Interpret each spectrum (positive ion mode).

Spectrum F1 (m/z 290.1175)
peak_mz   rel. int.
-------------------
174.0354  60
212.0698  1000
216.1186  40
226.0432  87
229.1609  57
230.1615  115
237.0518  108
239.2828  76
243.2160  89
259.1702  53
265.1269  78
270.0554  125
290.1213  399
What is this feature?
Precursor loses C6H6 to 212.0698. Formula candidates: C16H17FNO3+ 0.09. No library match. It comes off at 359 s.

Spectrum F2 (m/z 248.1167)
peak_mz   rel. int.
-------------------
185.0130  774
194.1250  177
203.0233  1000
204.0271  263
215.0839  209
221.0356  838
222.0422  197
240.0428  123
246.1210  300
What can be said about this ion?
Ion formula probably C10H19ClN3O2+. This scan alone may not settle the call. Some main peaks are unassigned, so the spectrum may be mixed. It comes off at 410 s.

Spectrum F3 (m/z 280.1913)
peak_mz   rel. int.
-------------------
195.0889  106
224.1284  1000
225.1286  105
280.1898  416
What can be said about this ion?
Ion formula probably C16H26NO3+. This scan alone may not settle the call. It comes off at 388 s.
Peak formulas, by exact mass: 195.0889 = C10H13NO3+•; 224.1284 = C12H18NO3+ (loss of C4H8); 280.1898 = C16H26NO3+ precursor

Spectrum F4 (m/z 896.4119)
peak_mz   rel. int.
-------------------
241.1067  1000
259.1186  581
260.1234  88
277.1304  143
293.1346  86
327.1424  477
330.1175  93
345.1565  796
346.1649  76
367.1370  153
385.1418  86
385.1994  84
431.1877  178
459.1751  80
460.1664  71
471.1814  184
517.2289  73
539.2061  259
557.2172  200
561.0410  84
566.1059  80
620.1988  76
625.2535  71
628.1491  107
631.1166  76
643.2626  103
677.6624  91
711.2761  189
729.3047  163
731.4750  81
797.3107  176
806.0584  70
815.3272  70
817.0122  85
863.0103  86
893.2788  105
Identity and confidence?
Ion formula probably C40H66NO21+. This ion alone may not settle the call. It comes off at 370 s.
Peak formulas, by exact mass: 241.1067 = C12H17O5+; 259.1186 = C12H19O6+; 277.1304 = C15H19NO4+•; 327.1424 = C16H23O7+; 330.1175 = C14H20NO8+; 345.1565 = C19H23NO5+•; 346.1649 = C19H24NO5+; 367.1370 = C18H23O8+; 385.1418 = C25H21O4+; 385.1994 = C23H29O5+; 431.1877 = C30H25NO2+•; 459.1751 = C35H23O+; 460.1664 = C16H30NO14+; 471.1814 = C29H27O6+; 517.2289 = C24H37O12+; 625.2535 = C23H45O19+; 628.1491 = C23H32O20+•; 643.2626 = C23H47O20+; 729.3047 = C30H51NO19+•

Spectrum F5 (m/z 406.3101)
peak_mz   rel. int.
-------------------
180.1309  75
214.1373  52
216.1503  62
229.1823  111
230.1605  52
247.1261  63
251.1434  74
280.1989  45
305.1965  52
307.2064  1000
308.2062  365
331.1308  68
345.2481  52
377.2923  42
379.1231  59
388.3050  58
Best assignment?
Ion formula probably C28H40NO+. It comes off at 390 s.
Peak formulas, by exact mass: 229.1823 = C16H23N+•; 251.1434 = C18H19O+; 307.2064 = C22H27O+ (loss of C6H13N)

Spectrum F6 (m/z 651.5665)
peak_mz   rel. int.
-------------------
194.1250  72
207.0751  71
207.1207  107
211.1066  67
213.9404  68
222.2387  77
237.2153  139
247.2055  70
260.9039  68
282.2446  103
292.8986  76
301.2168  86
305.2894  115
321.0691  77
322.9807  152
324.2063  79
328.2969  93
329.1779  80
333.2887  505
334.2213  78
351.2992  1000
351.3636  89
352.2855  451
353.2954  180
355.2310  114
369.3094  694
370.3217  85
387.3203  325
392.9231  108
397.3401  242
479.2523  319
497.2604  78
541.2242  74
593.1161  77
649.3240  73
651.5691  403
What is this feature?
Ion C39H75N2O5+, likely [M+H]+ of C39H74N2O5; structure open. Class: Carboxylic acids and derivatives. This scan alone may not settle the call. It comes off at 414 s.
Peak formulas, by exact mass: 211.1066 = C10H15N2O3+; 247.2055 = C17H27O+; 301.2168 = C20H29O2+; 333.2887 = C21H37N2O+; 351.2992 = C21H39N2O2+; 352.2855 = C21H38NO3+; 353.2954 = C24H37N2+; 369.3094 = C21H41N2O3+; 387.3203 = C21H43N2O4+; 651.5691 = C39H75N2O5+ precursor
Ranked candidates for C39H74N2O5 [M+H]+: CCCCCCCCC=CCCCCCCCC(=O)OC(CCCCCCCCCCCCC)CC(=O)NC(CCCN)C(=O)O (in silico): 0.08; CCCCCCCCC=CCCCCCCCC(=O)OC(CCCCCCCC)CCCCCCC(=O)NC(CCCN)C(=O)O: 0.07; none of these: 0.85

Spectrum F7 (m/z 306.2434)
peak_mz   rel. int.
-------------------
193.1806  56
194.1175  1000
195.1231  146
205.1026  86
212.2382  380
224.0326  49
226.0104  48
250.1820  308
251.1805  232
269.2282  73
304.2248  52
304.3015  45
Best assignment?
Ion formula probably C19H32NO2+. This scan alone may not settle the call. It comes off at 399 s.

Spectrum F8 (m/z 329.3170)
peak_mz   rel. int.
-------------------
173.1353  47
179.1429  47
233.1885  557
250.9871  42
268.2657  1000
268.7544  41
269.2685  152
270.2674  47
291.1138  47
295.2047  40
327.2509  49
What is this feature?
Composition C19H41N2O2+; not identified further. This scan alone may not settle the call. It comes off at 360 s.

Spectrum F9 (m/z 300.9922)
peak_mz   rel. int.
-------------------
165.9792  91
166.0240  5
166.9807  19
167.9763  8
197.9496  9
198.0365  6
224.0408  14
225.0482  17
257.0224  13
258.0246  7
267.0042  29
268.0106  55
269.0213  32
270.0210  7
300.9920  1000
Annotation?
Composition C14H9N2S3+; not identified further. This scan alone may not settle the call. It comes off at 414 s.

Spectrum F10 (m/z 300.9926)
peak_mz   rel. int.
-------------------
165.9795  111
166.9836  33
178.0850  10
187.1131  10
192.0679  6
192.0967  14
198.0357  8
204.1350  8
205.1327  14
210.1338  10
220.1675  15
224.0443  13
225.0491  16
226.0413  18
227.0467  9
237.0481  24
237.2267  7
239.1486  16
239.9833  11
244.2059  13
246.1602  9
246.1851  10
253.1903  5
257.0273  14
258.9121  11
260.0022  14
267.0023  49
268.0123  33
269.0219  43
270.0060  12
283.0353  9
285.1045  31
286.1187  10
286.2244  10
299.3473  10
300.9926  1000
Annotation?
Ion formula probably C14H9N2S3+. It comes off at 413 s.

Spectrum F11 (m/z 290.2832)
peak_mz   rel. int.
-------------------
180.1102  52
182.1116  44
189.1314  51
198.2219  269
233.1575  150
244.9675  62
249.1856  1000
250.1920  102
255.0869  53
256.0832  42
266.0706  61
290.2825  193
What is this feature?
Ion formula probably C20H36N+. Some main peaks are unassigned, so the spectrum may be mixed. It comes off at 381 s.

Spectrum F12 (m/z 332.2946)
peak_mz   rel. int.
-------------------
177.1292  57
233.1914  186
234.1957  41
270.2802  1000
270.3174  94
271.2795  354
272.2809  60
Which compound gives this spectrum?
Ion formula probably C22H38NO+. This scan alone may not settle the call. It comes off at 367 s.

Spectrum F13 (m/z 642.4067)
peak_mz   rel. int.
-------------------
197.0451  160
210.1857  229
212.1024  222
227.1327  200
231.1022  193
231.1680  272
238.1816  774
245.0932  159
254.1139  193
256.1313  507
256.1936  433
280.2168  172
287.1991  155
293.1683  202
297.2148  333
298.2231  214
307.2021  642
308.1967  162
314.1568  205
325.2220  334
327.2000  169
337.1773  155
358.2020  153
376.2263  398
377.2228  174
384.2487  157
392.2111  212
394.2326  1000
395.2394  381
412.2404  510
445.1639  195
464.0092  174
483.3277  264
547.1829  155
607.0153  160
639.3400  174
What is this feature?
Ion formula probably C31H56N5O9+. It comes off at 384 s.
Peak formulas, by exact mass: 210.1857 = C13H24NO+; 212.1024 = C9H14N3O3+; 231.1022 = C14H15O3+; 254.1139 = C11H16N3O4+; 256.1936 = C17H24N2+•; 297.2148 = C14H27N5O2+•; 298.2231 = C14H28N5O2+; 307.2021 = C17H27N2O3+; 308.1967 = C16H26N3O3+; 327.2000 = C14H31O8+; 337.1773 = C20H23N3O2+•; 384.2487 = C19H34N3O5+; 394.2326 = C20H32N3O5+; 395.2394 = C17H35N2O8+; 412.2404 = C15H34N5O8+; 483.3277 = C22H47N2O9+
Ranked candidates for C31H55N5O9 [M+H]+: Stephensiolide D, CCCCCCCCCC(=O)NC1C(=O)NC(CO)C(=O)NC(CO)C(=O)NC(C(C)C)C(=O)NC(C(C)CC)C(=O)OC1C: 0.29; none of these: 0.71

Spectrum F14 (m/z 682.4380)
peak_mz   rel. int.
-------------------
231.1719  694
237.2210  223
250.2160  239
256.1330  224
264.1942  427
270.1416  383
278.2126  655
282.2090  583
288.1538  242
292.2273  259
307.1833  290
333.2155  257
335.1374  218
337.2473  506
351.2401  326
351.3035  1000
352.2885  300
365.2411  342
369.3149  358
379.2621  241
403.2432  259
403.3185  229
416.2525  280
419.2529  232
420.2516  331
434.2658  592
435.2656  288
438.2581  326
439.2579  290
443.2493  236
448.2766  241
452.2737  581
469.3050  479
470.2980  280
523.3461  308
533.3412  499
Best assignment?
Ion C34H60N5O9+, likely [M+H]+ of C34H59N5O9; structure open. Class: Peptidomimetics. This scan alone may not settle the call. It comes off at 418 s.
Peak formulas, by exact mass: 231.1719 = C14H21N3+•; 237.2210 = C16H29O+; 250.2160 = C16H28NO+; 256.1330 = C16H18NO2+; 282.2090 = C19H26N2+•; 288.1538 = C12H22N3O5+; 292.2273 = C18H30NO2+; 337.2473 = C19H33N2O3+; 351.3035 = C26H39+; 352.2885 = C24H36N2+•; 369.3149 = C26H41O+; 403.2432 = C19H35N2O7+; 416.2525 = C23H34N3O4+; 419.2529 = C23H35N2O5+; 420.2516 = C24H36O6+•; 438.2581 = C22H36N3O6+; 439.2579 = C23H37NO7+•; 443.2493 = C20H35N4O7+; 448.2766 = C19H38N5O7+; 452.2737 = C23H38N3O6+; 469.3050 = C25H43NO7+•; 470.2980 = C22H40N5O6+

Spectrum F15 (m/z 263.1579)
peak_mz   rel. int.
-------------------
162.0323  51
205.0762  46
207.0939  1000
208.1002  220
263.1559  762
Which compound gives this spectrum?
Formula candidates: C15H23N2S+ 0.24. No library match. It comes off at 414 s.

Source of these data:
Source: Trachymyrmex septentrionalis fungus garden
Mass spectrometer: maXis
Method: C18 reversed phase, ESI, maXis Q-TOF
Extract: dichloromethane/methanol
Material: fungus garden
Project: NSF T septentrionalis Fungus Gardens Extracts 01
